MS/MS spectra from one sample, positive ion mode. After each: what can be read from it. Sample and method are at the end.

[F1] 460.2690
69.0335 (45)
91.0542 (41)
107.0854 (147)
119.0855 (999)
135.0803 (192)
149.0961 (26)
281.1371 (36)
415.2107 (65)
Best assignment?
Ion formula probably C26H38NO6+. A better scan would help confirm this. RT 411 s.

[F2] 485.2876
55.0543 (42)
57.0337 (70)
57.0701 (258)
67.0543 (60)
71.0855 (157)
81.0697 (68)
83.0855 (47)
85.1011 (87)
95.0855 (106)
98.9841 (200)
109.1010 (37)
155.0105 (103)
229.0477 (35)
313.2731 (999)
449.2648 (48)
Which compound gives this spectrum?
A weak lead: LPG 16:0, C22H45O9P, [M+H]+. RT 412 s.

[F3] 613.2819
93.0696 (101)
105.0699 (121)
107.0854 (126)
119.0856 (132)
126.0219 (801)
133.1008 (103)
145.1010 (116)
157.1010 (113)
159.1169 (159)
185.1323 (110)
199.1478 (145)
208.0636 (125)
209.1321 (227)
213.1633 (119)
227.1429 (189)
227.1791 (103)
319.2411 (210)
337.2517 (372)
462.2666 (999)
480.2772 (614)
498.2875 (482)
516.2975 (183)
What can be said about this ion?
Composition C26H49N2O10S2+; not identified further. Likely class: Steroids and steroid derivatives. RT 413 s.

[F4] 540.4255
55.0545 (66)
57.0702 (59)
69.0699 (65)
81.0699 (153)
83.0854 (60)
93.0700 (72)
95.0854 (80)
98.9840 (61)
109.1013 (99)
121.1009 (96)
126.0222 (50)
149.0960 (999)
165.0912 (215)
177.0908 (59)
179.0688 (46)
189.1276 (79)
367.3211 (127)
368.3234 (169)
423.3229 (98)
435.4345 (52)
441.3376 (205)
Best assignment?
Ion C31H58NO6+, likely [M+NH4]+ of C31H54O6; structure open. A better scan would help confirm this. RT 413 s.

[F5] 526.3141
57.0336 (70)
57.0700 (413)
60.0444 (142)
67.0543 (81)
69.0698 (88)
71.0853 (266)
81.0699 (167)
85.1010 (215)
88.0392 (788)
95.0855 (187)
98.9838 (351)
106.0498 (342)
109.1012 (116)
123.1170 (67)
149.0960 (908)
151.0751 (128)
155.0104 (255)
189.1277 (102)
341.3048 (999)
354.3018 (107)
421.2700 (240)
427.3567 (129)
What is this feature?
A weak lead: LPS 18:0, C24H48NO9P, [M+H]+. RT 413 s.

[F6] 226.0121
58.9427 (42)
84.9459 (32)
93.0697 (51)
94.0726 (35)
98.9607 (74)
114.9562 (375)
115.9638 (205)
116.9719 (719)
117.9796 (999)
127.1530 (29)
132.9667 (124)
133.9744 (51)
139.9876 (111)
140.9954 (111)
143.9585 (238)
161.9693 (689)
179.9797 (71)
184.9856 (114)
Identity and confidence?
Likely inorganic or metal-containing ion. RT 414 s.

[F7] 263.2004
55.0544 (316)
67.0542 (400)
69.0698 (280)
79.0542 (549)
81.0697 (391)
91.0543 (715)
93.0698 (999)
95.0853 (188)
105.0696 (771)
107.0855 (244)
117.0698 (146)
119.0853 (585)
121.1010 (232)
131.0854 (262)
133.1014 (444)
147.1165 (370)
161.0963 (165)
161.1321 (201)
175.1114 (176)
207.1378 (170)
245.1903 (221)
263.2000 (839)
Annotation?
Losses from the precursor: H2O to 245.1903, C4H8 to 207.1378. A weak lead: FA 17:3;O, C17H28O3, [M+H-H2O]+. RT 414 s.

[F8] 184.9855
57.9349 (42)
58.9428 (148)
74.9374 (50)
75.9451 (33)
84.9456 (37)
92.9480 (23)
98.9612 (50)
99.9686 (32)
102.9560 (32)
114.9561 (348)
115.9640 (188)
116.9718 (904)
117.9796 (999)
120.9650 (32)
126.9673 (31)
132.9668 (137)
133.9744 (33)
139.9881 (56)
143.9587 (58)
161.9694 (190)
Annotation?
Likely inorganic or metal-containing ion. RT 415 s.

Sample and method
Source: Mus musculus
MS platform: Q Exactive
Title: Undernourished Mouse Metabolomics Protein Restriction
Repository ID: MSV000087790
